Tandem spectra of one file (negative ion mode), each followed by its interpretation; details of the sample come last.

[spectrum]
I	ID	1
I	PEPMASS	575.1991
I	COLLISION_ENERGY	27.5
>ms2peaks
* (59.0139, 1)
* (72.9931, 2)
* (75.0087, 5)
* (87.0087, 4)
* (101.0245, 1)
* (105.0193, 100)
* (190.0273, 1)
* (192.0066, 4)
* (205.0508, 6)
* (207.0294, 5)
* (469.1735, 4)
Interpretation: Ranked ion formulas (unconfirmed): C25H35O15-, score 0.80; C36H32O5P-, score 0.08. Assuming C25H35O15-: peaks explained: 469.1735 C22H29O11-, 207.0294 C10H7O5-, 205.0508 C11H9O4-, 105.0193 C3H5O4-, 75.0087 C2H3O3-. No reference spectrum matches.

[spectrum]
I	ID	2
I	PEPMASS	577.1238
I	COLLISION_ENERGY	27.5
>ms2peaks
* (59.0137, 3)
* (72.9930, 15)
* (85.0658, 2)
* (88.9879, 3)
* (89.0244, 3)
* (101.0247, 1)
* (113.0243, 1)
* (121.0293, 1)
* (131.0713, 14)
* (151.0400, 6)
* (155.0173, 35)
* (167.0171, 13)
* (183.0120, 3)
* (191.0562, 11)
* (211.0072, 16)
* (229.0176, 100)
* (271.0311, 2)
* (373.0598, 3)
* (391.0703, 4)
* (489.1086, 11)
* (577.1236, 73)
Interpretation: Ranked ion formulas (unconfirmed): C23H29O15S-, score 0.88. The first would be C23H30O15S as [M-H]-. Assuming C23H29O15S-: main product ions: 489.1086 C20H25O12S-, 229.0176 C9H9O5S-, 211.0072 C9H7O4S-, 191.0562 C7H11O6-, 167.0171 C8H7O2S-, 155.0173 C7H7O2S-, 151.0400 C8H7O3-, 131.0713 C6H11O3-, 72.9930 C2HO3-. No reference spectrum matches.

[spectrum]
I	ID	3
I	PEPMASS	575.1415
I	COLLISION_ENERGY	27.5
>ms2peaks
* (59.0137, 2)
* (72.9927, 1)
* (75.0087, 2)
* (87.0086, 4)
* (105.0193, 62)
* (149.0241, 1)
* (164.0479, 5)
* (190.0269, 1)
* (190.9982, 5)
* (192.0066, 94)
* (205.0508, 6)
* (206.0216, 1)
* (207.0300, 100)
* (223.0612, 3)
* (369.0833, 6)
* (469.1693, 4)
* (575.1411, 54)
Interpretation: Ion C27H27O14-, likely [M-H]- of C27H28O14; structure open. (p = 0.72).
Peak assignments: m/z 575.1411 C27H27O14- precursor; m/z 369.0833 C16H17O10-; m/z 207.0300 C10H7O5-; m/z 205.0508 C11H9O4-; m/z 105.0193 C3H5O4-; m/z 87.0086 C3H3O3-

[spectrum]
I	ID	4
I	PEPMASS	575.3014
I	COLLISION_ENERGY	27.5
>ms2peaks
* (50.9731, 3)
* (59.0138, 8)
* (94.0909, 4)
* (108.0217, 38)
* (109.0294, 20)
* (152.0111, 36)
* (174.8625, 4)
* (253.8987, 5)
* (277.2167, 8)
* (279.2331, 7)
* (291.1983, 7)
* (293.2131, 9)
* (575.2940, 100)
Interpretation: Ranked ion formulas (unconfirmed): C35H43O7-, score 0.86. The first would be C35H44O7 as [M-H]-. Assuming C35H43O7-: fragments: 293.2131 C18H29O3-, 279.2331 C18H31O2-, 277.2167 C18H29O2-, 109.0294 C6H5O2-, 59.0138 C2H3O2-. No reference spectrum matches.

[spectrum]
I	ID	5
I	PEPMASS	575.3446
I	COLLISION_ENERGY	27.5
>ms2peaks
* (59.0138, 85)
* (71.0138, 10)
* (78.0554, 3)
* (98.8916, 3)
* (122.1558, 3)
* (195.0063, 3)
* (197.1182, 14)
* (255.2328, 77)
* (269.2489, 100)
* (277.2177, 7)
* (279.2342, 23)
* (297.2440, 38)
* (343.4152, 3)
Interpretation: Ranked ion formulas (unconfirmed): C29H51O11-, score 0.74; C30H47N4O7-, score 0.26. Assuming C29H51O11-: peaks explained: 297.2440 C18H33O3-, 279.2342 C18H31O2-, 277.2177 C18H29O2-, 269.2489 C17H33O2-, 255.2328 C16H31O2-, 197.1182 C11H17O3-, 71.0138 C3H3O2-, 59.0138 C2H3O2-. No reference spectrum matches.

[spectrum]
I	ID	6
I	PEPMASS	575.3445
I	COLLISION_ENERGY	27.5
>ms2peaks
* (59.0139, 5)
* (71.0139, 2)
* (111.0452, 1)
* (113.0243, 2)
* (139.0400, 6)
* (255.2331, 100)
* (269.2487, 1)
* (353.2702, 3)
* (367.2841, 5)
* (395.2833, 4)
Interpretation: Best ion formula, uncertain: C29H51O11-. (p = 0.79).
Peak assignments: m/z 367.2841 C22H39O4-; m/z 255.2331 C16H31O2-; m/z 139.0400 C7H7O3-; m/z 59.0139 C2H3O2-

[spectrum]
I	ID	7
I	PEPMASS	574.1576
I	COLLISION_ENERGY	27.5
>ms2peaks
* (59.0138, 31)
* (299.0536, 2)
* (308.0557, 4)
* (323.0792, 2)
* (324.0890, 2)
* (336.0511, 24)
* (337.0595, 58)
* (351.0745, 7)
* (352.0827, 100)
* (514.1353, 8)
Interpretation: Best ion formula, uncertain: C27H28NO13-. (p = 0.73).
Peak assignments: m/z 514.1353 C25H24NO11- (loss of C2H4O2); m/z 352.0827 C19H14NO6-; m/z 337.0595 C18H11NO6-•; m/z 336.0511 C18H10NO6-; m/z 59.0138 C2H3O2-

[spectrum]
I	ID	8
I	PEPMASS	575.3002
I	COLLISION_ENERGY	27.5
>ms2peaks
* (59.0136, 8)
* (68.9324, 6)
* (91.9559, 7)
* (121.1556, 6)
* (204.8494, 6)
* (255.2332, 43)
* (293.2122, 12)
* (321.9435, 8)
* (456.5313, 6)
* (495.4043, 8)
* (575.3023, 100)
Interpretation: Fragments with one fitting formula: 59.0136 C2H3O2-. Ranked ion formulas (unconfirmed): C35H43O7-, score 0.27. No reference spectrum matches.

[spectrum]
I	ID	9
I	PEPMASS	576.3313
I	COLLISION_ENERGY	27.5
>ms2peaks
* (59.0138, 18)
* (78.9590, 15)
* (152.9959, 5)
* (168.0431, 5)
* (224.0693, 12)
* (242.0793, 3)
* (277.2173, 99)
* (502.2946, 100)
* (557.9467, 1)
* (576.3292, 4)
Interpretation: Ion C28H51NO9P-, likely [M+CH3COO]- of C26H48NO7P; structure open. Class: Glycerophospholipids. (p = 0.85).
Peak assignments: m/z 576.3292 C28H51NO9P- precursor; m/z 502.2946 C25H45NO7P- (loss of C3H6O2); m/z 277.2173 C18H29O2-; m/z 224.0693 C7H15NO5P-; m/z 168.0431 C4H11NO4P-; m/z 152.9959 C3H6O5P-; m/z 78.9590 O3P-; m/z 59.0138 C2H3O2-

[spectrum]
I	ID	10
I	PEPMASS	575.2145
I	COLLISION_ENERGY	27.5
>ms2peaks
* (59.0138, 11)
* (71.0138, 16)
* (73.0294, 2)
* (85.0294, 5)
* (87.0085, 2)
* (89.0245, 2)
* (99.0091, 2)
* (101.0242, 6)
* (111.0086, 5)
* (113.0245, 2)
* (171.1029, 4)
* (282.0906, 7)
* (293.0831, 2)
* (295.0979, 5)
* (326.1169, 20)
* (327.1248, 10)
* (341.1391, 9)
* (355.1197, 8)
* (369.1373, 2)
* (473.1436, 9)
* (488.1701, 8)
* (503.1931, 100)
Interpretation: Ranked ion formulas (unconfirmed): C29H35O12-, score 0.78. The first would be C29H36O12 as [M-H]-. Assuming C29H35O12-: fragment formulas: 503.1931 C26H31O10-, 355.1197 C20H19O6-, 341.1391 C20H21O5-, 327.1248 C19H19O5-, 295.0979 C18H15O4-, 171.1029 C9H15O3-, 111.0086 C5H3O3-, 101.0242 C4H5O3-, 85.0294 C4H5O2-, 71.0138 C3H3O2-, 59.0138 C2H3O2-. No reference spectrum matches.

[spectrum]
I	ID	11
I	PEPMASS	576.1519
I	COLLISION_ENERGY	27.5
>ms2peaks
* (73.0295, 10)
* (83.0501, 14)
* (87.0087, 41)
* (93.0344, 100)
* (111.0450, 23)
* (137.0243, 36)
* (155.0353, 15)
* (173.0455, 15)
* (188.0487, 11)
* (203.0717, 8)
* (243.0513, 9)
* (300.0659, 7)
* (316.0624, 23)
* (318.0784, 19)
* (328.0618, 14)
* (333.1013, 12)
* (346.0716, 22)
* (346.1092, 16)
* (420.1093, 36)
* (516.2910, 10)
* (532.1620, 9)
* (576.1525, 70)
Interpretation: Ranked ion formulas (unconfirmed): C30H26NO11-, score 0.58. The first would be C30H27NO11 as [M-H]-. Assuming C30H26NO11-: main product ions: 532.1620 C29H26NO9-, 420.1093 C23H18NO7-, 346.1092 C21H16NO4-, 346.0716 C20H12NO5-, 318.0784 C19H12NO4-, 316.0624 C19H10NO4-, 300.0659 C19H10NO3-, 243.0513 C10H11O7-, 203.0717 C12H11O3-, 173.0455 C7H9O5-, 155.0353 C7H7O4-, 137.0243 C7H5O3-, 111.0450 C6H7O2-, 93.0344 C6H5O-, 87.0087 C3H3O3-, 83.0501 C5H7O-, 73.0295 C3H5O2-. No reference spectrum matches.

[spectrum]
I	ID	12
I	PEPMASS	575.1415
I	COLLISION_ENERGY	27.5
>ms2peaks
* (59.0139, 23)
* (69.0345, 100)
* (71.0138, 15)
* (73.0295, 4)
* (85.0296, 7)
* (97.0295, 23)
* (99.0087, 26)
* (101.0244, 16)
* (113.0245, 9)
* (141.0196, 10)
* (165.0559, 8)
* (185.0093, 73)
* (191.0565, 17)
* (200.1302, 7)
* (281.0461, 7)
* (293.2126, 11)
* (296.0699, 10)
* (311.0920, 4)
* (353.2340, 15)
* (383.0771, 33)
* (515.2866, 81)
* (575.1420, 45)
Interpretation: Best ion formula, uncertain: C27H27O14-. (p = 0.60).
Peak assignments: m/z 575.1420 C27H27O14- precursor; m/z 383.0771 C20H15O8-; m/z 311.0920 C18H15O5-; m/z 281.0461 C16H9O5-; m/z 191.0565 C7H11O6-; m/z 185.0093 C7H5O6-; m/z 165.0559 C9H9O3-; m/z 141.0196 C6H5O4-; m/z 113.0245 C5H5O3-; m/z 101.0244 C4H5O3-; m/z 99.0087 C4H3O3-; m/z 97.0295 C5H5O2-; m/z 85.0296 C4H5O2-; m/z 71.0138 C3H3O2-; m/z 69.0345 C4H5O-; m/z 59.0139 C2H3O2-

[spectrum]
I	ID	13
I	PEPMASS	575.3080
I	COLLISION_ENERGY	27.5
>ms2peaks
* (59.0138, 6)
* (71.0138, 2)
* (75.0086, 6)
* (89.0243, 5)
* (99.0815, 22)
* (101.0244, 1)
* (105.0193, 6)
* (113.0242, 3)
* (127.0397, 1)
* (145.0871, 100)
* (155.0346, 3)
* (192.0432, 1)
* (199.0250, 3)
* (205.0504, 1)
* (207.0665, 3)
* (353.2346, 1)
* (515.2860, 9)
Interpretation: Ranked ion formulas (unconfirmed): C28H47O12-, score 0.88. Assuming C28H47O12-: assigned ions: 515.2860 C26H43O10-, 145.0871 C7H13O3-, 105.0193 C3H5O4-, 99.0815 C6H11O-, 89.0243 C3H5O3-, 75.0086 C2H3O3-, 59.0138 C2H3O2-. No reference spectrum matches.

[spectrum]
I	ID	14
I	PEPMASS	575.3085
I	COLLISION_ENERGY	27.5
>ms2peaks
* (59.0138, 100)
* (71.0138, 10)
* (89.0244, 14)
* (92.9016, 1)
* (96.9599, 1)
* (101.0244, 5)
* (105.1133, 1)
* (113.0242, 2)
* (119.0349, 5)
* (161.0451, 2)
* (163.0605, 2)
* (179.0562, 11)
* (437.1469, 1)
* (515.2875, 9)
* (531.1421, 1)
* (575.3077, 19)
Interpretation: Ranked ion formulas (unconfirmed): C28H47O12-, score 0.65; C29H43N4O8-, score 0.17. Assuming C28H47O12-: main product ions: 515.2875 C26H43O10-, 179.0562 C6H11O6-, 119.0349 C4H7O4-, 101.0244 C4H5O3-, 89.0244 C3H5O3-, 71.0138 C3H3O2-, 59.0138 C2H3O2-. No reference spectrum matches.

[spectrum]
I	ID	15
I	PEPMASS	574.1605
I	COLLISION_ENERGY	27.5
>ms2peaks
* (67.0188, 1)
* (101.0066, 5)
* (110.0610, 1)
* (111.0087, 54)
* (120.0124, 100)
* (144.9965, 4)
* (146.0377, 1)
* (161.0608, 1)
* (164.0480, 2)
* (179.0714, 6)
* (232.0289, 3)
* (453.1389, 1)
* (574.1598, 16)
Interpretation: Fragments with one fitting formula: 111.0087 C5H3O3-. Ranked ion formulas (unconfirmed): C24H32NO13S-, score 0.11. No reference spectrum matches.

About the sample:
Source given for the study: Coptis chinensis
Instrument: Q Exactive
Dataset: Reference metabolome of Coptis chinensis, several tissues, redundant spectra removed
